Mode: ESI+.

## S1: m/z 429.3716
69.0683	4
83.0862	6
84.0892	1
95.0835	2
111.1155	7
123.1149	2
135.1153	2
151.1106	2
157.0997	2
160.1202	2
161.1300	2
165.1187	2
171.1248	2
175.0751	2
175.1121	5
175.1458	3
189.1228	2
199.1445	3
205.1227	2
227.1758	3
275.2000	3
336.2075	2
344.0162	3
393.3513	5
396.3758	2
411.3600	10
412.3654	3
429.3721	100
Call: Ion formula C29H49O2+; adduct and structure open. Eluted at 16.0 min.

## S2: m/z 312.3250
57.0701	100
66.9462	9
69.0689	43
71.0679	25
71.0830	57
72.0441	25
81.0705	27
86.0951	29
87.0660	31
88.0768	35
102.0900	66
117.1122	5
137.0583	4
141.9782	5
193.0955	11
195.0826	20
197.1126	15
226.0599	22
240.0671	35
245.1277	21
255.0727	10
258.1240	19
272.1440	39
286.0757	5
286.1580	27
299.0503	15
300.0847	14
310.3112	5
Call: Ion formula C20H42NO+; adduct and structure open. Some main peaks are unassigned, so the spectrum may be mixed. Eluted at 16.0 min.

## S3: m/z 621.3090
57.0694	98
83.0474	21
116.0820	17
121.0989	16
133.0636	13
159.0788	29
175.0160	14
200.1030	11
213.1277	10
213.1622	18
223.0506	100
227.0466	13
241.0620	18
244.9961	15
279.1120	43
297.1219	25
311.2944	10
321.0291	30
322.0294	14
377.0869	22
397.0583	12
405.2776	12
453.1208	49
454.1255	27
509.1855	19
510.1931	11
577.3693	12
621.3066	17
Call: Likely formula C33H50O7P2 ([M+H]+, ion C33H51O7P2+). Confidence 0.88. Eluted at 16.1 min.
Fragment ions: 57.0694: C4H9+; 133.0636: C9H9O+; 175.0160: C6H8O4P+; 213.1277: C15H17O+; 213.1622: C16H21+; 227.0466: C10H12O4P+; 241.0620: C11H14O4P+; 244.9961: C5H11O7P2+; 279.1120: C8H25O6P2+; 311.2944: C20H39O2+; 397.0583: C17H19O7P2+; 453.1208: C21H27O7P2+; 509.1855: C25H35O7P2+; 510.1931: C25H36O7P2+•; 621.3066: C33H51O7P2+ precursor
Ranked candidates for C33H50O7P2 [M+H]+: CC(C)(C)c1ccc(OP2OCC3(CO2)COP(=O)(Oc2ccc(C(C)(C)C)cc2C(C)(C)C)OC3)c(C(C)(C)C)c1 30%; other 70%

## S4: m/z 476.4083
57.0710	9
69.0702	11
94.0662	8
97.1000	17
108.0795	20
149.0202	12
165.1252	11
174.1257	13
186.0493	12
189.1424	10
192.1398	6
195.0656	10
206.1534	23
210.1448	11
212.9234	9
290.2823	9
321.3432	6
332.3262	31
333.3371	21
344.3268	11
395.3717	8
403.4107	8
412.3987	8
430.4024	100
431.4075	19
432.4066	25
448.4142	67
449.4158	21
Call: Best ion formula, uncertain: C30H54NO3+. Confidence 0.78. Eluted at 16.1 min.
Fragment ions: 69.0702: C5H9+; 97.1000: C7H13+; 206.1534: C13H20NO+; 290.2823: C20H36N+; 430.4024: C29H52NO+ (loss of CH2O2); 448.4142: C29H54NO2+ (loss of CO)

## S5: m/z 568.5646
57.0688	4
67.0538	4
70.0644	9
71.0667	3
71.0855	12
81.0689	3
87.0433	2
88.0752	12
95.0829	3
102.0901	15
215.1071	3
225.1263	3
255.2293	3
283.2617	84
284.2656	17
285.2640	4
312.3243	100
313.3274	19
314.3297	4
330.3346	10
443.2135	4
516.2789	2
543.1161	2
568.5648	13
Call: Best ion formula, uncertain: C36H74NO3+. Confidence 0.76. Eluted at 16.1 min.
Fragment ions: 57.0688: C4H9+; 67.0538: C5H7+; 70.0644: C4H8N+; 71.0855: C5H11+; 88.0752: C4H10NO+; 283.2617: C18H35O2+; 312.3243: C20H42NO+; 330.3346: C20H44NO2+; 568.5648: C36H74NO3+ precursor

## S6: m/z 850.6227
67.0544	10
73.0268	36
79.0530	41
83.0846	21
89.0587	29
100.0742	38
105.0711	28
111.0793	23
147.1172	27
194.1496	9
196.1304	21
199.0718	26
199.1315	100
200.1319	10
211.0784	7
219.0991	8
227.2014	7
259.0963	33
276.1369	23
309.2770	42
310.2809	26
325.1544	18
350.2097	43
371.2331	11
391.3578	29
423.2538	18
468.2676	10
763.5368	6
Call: Low-mass fragments fit 147.1172 C11H15+, 89.0587 C4H9O2+, 83.0846 C6H11+, 67.0544 C5H7+. No confident formula. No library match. Eluted at 16.2 min.

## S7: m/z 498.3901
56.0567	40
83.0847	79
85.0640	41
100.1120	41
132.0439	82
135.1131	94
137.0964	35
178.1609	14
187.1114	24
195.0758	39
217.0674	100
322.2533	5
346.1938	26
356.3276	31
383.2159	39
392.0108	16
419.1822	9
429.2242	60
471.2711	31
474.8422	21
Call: Best ion formula, uncertain: C30H53NNaO3+. This ion alone may not settle the call. Eluted at 16.2 min.

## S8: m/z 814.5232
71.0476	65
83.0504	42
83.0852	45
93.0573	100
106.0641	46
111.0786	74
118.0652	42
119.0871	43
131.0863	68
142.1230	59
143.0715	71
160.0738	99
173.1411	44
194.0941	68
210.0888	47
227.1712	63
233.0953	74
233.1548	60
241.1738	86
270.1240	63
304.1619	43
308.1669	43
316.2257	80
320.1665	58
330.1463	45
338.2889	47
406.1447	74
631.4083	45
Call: Best ion formula, uncertain: C36H82NO14P2+. This ion alone may not settle the call. Confidence 0.52. Eluted at 16.2 min.
Fragment ions: 83.0852: C6H11+; 93.0573: C6H7N+•; 106.0641: C7H8N+; 118.0652: C8H8N+; 131.0863: C10H11+; 142.1230: C8H16NO+; 194.0941: C7H17NO3P+; 210.0888: C7H17NO4P+; 233.0953: C17H13O+; 270.1240: C13H21NO3P+; 316.2257: C20H30NO2+

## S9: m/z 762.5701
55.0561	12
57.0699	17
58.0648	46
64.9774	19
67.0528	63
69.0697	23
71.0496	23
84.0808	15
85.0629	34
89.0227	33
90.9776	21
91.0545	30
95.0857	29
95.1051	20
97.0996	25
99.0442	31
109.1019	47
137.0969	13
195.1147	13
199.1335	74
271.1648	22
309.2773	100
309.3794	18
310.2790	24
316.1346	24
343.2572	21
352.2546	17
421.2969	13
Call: Low-mass fragments fit 137.0969 C9H13O+, 109.1019 C8H13+, 99.0442 C5H7O2+, 95.0857 C7H11+, 91.0545 C7H7+, 89.0227 C3H5O3+, 84.0808 C5H10N+, 71.0496 C4H7O+, 69.0697 C5H9+, 58.0648 C3H8N+, 57.0699 C4H9+. No confident formula. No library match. Eluted at 16.2 min.

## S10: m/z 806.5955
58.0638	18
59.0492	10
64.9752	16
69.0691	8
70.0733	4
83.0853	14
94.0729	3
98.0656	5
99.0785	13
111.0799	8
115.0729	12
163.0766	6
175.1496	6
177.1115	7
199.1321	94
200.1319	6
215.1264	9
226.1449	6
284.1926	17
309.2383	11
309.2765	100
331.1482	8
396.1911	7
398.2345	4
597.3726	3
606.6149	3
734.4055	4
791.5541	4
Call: Low-mass fragments fit 83.0853 C6H11+, 69.0691 C5H9+, 59.0492 C3H7O+. No confident formula. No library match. Eluted at 16.2 min.

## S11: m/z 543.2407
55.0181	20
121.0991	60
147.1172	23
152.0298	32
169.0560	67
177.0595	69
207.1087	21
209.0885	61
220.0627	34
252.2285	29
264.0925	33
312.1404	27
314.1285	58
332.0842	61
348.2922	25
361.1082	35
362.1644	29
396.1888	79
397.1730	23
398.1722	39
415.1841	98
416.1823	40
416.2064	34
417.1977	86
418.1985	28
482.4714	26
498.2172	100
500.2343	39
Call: Mass differences fit HNCO to 500.2343, CH3NO to 498.2172. Low-mass fragments fit 147.1172 C11H15+, 55.0181 C3H3O+. No confident formula. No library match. Eluted at 16.2 min.

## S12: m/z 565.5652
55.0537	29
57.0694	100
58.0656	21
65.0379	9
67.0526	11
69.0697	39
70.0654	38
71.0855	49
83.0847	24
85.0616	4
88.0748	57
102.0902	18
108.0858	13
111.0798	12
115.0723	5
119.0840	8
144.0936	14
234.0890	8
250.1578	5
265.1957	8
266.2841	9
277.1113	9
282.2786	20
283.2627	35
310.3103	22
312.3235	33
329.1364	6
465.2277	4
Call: Likely formula C36H72N2O2 ([M+H]+, ion C36H73N2O2+). This scan alone may not settle the call. Confidence 0.74. Eluted at 16.3 min.
Fragment ions: 55.0537: C4H7+; 57.0694: C4H9+; 58.0656: C3H8N+; 65.0379: C5H5+; 69.0697: C5H9+; 70.0654: C4H8N+; 71.0855: C5H11+; 83.0847: C6H11+; 88.0748: C4H10NO+; 102.0902: C5H12NO+; 111.0798: C7H11O+; 144.0936: C11H12+•; 266.2841: C18H36N+; 282.2786: C18H36NO+; 283.2627: C18H35O2+; 310.3103: C20H40NO+
Ranked candidates for C36H72N2O2 [M+H]+: N-[2-(hexadecanoylamino)ethyl]octadecanamide, CCCCCCCCCCCCCCCCCC(=O)NCCNC(=O)CCCCCCCCCCCCCCC 30%; N-[4-(hexadecanoylamino)butyl]hexadecanamide, CCCCCCCCCCCCCCCC(=O)NCCCCNC(=O)CCCCCCCCCCCCCCC 15%; other 55%

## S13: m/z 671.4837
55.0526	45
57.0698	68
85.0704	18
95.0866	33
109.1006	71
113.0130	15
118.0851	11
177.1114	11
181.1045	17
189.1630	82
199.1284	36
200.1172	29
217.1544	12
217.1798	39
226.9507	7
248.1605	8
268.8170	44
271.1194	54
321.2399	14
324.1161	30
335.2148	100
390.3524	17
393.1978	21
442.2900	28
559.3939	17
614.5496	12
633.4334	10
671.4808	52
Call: Low-mass fragments fit 118.0851 C5H12NO2+, 109.1006 C8H13+, 57.0698 C4H9+. No confident formula. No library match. Eluted at 16.4 min.

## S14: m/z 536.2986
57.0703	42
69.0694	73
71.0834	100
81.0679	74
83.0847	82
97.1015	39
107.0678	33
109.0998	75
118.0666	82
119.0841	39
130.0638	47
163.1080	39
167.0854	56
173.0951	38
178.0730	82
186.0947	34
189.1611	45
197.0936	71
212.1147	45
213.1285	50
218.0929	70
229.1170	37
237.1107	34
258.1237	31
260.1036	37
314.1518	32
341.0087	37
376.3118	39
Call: Low-mass fragments fit 97.1015 C7H13+, 83.0847 C6H11+, 69.0694 C5H9+, 57.0703 C4H9+. No confident formula. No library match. Eluted at 16.4 min.

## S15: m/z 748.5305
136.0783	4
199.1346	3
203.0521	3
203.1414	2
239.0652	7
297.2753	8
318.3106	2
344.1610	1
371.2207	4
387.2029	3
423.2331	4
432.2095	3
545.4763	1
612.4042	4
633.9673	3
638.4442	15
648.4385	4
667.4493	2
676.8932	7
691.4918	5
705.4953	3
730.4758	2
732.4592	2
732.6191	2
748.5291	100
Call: Best ion formula, uncertain: C41H75NNaO9+. This ion alone may not settle the call. Eluted at 16.4 min.

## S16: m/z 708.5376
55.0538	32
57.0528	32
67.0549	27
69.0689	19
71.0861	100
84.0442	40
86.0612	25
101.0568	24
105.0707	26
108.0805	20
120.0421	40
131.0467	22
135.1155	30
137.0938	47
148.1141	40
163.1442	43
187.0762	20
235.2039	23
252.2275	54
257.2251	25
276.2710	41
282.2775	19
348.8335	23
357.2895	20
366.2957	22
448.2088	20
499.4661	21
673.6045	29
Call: Best ion formula, uncertain: C41H74NO8+. This scan alone may not settle the call. Eluted at 16.4 min.

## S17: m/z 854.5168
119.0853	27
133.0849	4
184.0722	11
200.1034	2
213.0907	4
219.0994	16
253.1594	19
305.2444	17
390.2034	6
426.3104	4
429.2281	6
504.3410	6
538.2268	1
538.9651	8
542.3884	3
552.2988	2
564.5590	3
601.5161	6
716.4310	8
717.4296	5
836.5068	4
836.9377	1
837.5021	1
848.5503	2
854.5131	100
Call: Mass differences fit H2O to 836.5068. Low-mass fragments fit 119.0853 C9H11+. No confident formula. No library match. Eluted at 16.5 min.

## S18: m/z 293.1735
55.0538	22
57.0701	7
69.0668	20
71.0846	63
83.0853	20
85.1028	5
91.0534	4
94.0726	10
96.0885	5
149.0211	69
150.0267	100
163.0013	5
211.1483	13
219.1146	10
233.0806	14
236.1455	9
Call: Ion formula C17H25O4+; adduct and structure open. This scan alone may not settle the call. Some main peaks are unassigned, so the spectrum may be mixed. Eluted at 16.6 min.

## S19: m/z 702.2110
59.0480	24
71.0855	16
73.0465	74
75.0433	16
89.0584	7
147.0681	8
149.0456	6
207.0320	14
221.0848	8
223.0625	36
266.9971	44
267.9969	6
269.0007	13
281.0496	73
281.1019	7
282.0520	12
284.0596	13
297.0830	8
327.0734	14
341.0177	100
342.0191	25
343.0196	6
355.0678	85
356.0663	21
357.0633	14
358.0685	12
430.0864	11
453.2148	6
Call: Low-mass fragments fit 75.0433 C3H7O2+, 71.0855 C5H11+. No confident formula. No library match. Eluted at 16.7 min.

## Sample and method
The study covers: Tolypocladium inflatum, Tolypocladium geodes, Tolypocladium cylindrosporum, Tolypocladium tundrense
MS platform: 6545 Q-TOF LC/MS
Preparation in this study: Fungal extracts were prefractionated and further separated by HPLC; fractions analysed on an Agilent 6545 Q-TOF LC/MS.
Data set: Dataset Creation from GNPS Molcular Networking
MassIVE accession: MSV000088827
